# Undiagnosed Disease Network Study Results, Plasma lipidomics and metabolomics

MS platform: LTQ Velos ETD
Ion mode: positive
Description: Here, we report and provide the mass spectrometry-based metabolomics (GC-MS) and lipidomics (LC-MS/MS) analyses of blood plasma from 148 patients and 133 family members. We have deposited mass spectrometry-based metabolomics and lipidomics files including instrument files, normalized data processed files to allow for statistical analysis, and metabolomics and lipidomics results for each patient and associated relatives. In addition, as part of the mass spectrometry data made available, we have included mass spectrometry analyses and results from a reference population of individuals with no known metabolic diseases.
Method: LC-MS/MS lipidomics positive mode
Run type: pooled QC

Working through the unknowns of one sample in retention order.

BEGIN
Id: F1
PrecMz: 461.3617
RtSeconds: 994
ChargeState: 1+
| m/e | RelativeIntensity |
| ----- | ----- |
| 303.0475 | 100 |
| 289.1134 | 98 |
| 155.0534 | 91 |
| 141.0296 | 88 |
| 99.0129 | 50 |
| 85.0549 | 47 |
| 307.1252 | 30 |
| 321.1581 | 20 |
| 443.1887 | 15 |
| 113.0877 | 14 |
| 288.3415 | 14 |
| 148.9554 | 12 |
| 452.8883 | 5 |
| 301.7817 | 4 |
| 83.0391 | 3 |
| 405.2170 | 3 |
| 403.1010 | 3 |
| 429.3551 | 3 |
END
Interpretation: Ion formula probably C29H49O4+. A better scan would help confirm this. Some main peaks are unassigned, so the spectrum may be mixed.

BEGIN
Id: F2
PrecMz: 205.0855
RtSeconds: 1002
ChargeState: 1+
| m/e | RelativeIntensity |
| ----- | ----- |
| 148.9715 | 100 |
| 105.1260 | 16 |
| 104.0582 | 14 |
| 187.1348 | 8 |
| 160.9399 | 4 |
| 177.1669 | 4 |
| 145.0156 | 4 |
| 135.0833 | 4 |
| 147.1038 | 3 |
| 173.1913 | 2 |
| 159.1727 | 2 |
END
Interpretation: Ion formula probably C12H13O3+. A better scan would help confirm this. Some main peaks are unassigned, so the spectrum may be mixed.

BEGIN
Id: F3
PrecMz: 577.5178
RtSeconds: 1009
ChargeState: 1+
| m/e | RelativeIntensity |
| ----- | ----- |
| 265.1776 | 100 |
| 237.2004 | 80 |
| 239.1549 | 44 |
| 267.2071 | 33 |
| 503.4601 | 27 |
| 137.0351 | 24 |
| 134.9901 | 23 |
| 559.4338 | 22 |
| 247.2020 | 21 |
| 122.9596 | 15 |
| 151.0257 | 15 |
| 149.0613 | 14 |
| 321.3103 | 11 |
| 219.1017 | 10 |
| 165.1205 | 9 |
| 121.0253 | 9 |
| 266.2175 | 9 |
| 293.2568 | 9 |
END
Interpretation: The ion is C37H69O4+. A better scan would help confirm this.

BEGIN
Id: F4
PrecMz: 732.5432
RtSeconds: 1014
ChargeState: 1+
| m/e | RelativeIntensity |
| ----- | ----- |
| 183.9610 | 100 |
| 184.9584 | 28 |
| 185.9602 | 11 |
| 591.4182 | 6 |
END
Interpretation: Ion formula probably C40H77NO8P+. The selected precursor is its M+2 isotope peak.

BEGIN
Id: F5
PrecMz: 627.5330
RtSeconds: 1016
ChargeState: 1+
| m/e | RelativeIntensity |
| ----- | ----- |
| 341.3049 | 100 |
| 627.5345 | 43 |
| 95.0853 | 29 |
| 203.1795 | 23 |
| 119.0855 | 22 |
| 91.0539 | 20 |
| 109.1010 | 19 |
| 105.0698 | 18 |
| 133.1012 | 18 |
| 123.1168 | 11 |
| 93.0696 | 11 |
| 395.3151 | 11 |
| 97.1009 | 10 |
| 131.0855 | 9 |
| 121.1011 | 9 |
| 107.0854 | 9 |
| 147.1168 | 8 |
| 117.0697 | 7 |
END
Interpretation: Ion formula probably C41H71O4+.
Peaks:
- 91.0539 C7H7+
- 93.0696 C7H9+
- 95.0853 C7H11+
- 97.1009 C7H13+
- 105.0698 C8H9+
- 107.0854 C8H11+
- 109.1010 C8H13+
- 117.0697 C9H9+
- 119.0855 C9H11+
- 121.1011 C9H13+
- 123.1168 C9H15+
- 131.0855 C10H11+
- 133.1012 C10H13+
- 147.1168 C11H15+
- 203.1795 C15H23+
- 341.3049 C21H41O3+
- 395.3151 C24H43O4+
- 627.5345 precursor

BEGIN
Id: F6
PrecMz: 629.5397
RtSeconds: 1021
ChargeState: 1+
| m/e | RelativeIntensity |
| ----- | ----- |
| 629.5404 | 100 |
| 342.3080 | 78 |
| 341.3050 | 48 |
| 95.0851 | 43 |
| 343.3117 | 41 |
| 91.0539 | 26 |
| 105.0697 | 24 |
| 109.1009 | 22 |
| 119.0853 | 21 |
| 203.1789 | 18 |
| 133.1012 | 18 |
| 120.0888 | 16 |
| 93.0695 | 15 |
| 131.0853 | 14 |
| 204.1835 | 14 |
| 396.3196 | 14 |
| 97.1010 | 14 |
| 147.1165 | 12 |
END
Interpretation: Ion formula probably C41H71O4+. The selected precursor is its M+2 isotope peak.

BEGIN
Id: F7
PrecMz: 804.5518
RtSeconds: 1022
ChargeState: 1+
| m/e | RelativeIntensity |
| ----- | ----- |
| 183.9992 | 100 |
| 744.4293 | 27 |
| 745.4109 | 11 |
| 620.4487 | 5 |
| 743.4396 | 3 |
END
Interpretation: Ion formula probably C46H79NO8P+. A better scan would help confirm this.

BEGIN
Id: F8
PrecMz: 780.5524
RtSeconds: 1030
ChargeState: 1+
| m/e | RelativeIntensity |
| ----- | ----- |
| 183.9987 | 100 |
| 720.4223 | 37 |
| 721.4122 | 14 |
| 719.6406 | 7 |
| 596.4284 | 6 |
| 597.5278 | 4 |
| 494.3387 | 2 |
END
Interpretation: Ion formula probably C44H79NO8P+.

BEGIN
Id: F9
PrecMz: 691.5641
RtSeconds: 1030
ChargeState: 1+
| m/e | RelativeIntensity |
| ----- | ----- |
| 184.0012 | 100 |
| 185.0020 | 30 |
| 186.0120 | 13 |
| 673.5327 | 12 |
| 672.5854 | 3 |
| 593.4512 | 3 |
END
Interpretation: Reads as inorganic or metal-containing ion. A better scan would help confirm this.

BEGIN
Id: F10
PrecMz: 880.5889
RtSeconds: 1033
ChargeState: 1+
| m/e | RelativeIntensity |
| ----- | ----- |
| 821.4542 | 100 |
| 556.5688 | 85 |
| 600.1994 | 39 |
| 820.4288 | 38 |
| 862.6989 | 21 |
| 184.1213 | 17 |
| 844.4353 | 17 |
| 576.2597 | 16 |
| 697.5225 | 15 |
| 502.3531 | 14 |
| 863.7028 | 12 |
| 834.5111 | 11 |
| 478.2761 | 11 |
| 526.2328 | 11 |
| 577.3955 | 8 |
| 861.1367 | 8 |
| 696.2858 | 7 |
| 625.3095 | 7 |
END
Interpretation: Ion formula probably C45H87NO13P+. Some main peaks are unassigned, so the spectrum may be mixed.

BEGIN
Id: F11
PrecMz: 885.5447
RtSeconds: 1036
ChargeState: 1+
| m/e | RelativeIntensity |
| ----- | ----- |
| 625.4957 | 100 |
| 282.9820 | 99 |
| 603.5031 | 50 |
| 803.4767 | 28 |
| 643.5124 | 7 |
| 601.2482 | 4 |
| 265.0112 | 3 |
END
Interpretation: Likely formula C45H83O13P ([M+Na]+, ion C45H83NaO13P+). A better scan would help confirm this.
Peaks:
- 282.9820 C5H9NaO10P+

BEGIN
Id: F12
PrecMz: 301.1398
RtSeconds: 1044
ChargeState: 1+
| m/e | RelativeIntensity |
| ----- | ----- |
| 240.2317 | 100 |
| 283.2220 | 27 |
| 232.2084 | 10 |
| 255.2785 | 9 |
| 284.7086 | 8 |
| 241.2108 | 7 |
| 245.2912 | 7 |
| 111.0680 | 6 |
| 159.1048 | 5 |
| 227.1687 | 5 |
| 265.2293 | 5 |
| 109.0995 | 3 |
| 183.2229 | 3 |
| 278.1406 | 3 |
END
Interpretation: The ion is C16H22NaO4+. Another ion of the same compound would help confirm this.

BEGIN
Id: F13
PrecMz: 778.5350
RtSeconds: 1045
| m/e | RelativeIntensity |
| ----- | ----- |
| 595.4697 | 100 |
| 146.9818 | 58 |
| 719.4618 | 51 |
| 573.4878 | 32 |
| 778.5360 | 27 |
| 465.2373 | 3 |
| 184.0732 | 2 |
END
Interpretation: Ion formula probably C42H78NNaO8P+. Class: Glycerophospholipids.
Peaks:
- 146.9818 C2H5NaO4P+
- 573.4878 C37H65O4+
- 719.4618 C39H69NaO8P+
- 778.5360 precursor

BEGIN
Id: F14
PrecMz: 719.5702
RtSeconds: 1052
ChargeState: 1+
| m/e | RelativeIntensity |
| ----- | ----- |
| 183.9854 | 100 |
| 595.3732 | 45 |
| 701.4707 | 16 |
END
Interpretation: Ion formula probably C39H80N2O7P+. A better scan would help confirm this. Some main peaks are unassigned, so the spectrum may be mixed.

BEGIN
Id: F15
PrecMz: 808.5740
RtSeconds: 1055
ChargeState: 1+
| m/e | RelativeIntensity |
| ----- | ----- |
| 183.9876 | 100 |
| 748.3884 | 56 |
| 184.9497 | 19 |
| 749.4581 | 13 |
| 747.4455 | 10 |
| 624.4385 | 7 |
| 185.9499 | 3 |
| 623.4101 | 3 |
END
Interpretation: Ion formula probably C46H81NO8P+. The selected precursor is its M+2 isotope peak.

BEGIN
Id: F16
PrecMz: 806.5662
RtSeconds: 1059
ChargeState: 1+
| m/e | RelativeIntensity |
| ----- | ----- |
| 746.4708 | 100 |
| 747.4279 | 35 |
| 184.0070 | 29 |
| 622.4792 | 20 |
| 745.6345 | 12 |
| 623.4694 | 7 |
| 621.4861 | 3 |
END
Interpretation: Ion formula probably C46H81NO8P+. A better scan would help confirm this. Some main peaks are unassigned, so the spectrum may be mixed.

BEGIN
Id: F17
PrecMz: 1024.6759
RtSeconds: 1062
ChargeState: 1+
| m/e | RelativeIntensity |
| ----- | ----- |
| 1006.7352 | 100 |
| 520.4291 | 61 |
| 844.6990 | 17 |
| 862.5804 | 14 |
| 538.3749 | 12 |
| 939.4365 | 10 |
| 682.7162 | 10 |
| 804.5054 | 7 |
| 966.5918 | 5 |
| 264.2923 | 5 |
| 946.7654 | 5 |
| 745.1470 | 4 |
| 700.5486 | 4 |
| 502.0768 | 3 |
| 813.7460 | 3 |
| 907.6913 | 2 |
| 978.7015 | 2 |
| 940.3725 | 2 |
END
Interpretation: Ion formula probably C52H98NO18+. A better scan would help confirm this. Some main peaks are unassigned, so the spectrum may be mixed.

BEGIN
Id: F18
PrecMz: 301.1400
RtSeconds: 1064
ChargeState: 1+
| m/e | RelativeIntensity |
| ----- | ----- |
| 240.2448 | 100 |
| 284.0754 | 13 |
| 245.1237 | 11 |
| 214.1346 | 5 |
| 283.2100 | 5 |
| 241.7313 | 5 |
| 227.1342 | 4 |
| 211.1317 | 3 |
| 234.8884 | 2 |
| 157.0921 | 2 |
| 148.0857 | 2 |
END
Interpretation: The ion is C16H22NaO4+. Another ion of the same compound would help confirm this.

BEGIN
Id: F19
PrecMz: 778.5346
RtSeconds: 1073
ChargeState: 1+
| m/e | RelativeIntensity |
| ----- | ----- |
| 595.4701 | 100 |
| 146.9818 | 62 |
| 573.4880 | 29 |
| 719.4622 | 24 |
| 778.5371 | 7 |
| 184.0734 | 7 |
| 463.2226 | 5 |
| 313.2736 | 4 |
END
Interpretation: Ion formula probably C42H78NNaO8P+. Class: Glycerophospholipids.
Peaks:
- 146.9818 C2H5NaO4P+
- 463.2226 C23H37NaO6P+
- 573.4880 C37H65O4+
- 719.4622 C39H69NaO8P+
- 778.5371 precursor

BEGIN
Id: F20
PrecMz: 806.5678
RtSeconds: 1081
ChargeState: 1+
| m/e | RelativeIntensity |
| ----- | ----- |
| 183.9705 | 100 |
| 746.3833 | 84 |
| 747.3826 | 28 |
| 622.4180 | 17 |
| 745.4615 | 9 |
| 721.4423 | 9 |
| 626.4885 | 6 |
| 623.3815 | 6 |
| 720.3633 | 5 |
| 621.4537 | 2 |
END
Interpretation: Ion formula probably C46H81NO8P+. A better scan would help confirm this. Some main peaks are unassigned, so the spectrum may be mixed.

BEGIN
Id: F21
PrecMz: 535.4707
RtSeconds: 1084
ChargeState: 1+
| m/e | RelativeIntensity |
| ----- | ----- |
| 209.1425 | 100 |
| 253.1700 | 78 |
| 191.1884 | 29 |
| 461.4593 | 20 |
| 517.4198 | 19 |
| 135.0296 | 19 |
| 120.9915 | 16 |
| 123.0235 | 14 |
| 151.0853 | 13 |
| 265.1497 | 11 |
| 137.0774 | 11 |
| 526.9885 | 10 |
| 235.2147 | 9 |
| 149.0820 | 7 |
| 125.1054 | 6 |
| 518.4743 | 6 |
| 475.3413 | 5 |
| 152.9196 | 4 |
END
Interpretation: The ion is C34H63O4+. A better scan would help confirm this. Some main peaks are unassigned, so the spectrum may be mixed.

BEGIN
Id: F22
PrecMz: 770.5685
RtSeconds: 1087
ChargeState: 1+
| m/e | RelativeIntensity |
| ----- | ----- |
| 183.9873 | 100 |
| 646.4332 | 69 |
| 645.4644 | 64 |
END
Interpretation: Ion formula probably C43H81NO8P+. A better scan would help confirm this. Some main peaks are unassigned, so the spectrum may be mixed.

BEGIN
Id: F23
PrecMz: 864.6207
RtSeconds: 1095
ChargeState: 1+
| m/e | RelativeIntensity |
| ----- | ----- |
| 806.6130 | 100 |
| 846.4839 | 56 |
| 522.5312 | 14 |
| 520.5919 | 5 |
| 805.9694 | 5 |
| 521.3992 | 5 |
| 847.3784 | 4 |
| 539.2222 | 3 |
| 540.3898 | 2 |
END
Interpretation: Ion formula probably C46H88NO13+. The selected precursor is its M+2 isotope peak.

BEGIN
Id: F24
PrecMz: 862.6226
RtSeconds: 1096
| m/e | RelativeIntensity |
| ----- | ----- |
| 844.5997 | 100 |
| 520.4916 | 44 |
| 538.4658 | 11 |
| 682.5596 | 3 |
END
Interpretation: The ion is C46H88NO13+. A better scan would help confirm this.

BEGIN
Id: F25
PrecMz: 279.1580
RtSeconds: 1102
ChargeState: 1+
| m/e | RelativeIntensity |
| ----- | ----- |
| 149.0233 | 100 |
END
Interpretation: Likely formula C16H22O4 ([M+H]+, ion C16H23O4+). Class: Benzene and substituted derivatives. A better scan would help confirm this.
Candidates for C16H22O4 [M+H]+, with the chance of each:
- Dibutyl phthalate, CCCCOC(=O)c1ccccc1C(=O)OCCCC, p=25%
- Diisobutyl phthalate, CC(C)COC(=O)c1ccccc1C(=O)OCC(C)C, p=5%
- Octyl hydrogen phthalate, CCCCCCCCOC(=O)c1ccccc1C(=O)O, p=5%
- not listed, p=65%
Peaks:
- 149.0233 C8H5O3+
